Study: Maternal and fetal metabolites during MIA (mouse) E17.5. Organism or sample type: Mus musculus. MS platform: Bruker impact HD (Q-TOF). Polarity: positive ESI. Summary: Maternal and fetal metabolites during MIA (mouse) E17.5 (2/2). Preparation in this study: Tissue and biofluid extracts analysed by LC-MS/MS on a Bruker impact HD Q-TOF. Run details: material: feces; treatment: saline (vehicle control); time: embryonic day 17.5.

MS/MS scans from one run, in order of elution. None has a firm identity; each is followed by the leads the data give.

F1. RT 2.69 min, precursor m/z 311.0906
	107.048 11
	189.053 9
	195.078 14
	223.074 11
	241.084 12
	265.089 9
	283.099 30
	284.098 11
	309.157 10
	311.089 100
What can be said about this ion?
Composition C18H15O5+; not identified further.

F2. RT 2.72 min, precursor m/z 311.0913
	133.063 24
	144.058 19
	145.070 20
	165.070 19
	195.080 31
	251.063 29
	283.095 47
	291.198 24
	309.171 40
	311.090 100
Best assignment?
Tentative composition C18H15O5+.

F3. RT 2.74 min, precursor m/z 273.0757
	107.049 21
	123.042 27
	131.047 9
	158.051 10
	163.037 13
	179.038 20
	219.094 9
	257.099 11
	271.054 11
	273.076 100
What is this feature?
Tentative composition C15H13O5+.

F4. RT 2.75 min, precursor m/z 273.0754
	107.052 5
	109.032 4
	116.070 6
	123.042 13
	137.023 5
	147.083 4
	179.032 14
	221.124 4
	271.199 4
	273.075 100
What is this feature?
Tentative composition C15H13O5+.

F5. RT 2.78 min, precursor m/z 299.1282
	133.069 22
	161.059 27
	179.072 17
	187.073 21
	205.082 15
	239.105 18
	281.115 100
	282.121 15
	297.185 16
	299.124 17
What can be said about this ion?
Composition C18H19O4+; not identified further.

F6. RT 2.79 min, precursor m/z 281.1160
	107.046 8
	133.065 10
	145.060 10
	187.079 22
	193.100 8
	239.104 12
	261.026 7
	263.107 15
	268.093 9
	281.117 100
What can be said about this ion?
Tentative composition C18H17O3+. This scan alone may not settle the call.

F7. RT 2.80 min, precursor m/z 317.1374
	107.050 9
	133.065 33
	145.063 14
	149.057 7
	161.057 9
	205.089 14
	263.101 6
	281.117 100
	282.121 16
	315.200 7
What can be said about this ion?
Ion C18H21O5+, likely [M+H]+ of C18H20O5; structure open. This scan alone may not settle the call.
Peak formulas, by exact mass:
- 133.065 C9H9O+
- 281.117 C18H17O3+ (2 H2O lost)

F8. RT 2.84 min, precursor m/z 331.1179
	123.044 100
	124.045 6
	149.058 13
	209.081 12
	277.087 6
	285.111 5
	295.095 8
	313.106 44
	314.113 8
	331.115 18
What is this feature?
Tentatively 3,4-bis[(3,4-dihydroxyphenyl)methyl]oxolan-2-one, O=C1OCC(Cc2ccc(O)c(O)c2)C1Cc1ccc(O)c(O)c1 (C18H18O6, [M+H]+).
Peak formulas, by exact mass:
- 123.044 C7H7O2+
- 209.081 C11H13O4+
- 285.111 C17H17O4+ (CH2O2 lost)
- 295.095 C18H15O4+ (2 H2O lost)
- 313.106 C18H17O5+ (H2O lost)
- 331.115 C18H19O6+ (precursor)
Ranked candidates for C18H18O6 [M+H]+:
- 3,4-bis[(3,4-dihydroxyphenyl)methyl]oxolan-2-one, O=C1OCC(Cc2ccc(O)c(O)c2)C1Cc1ccc(O)c(O)c1, p=0.51
- 4,4-bis[(3,4-dihydroxyphenyl)methyl]oxolan-2-one, O=C1CC(Cc2ccc(O)c(O)c2)(Cc2ccc(O)c(O)c2)CO1, p=0.06
- not listed, p=0.43
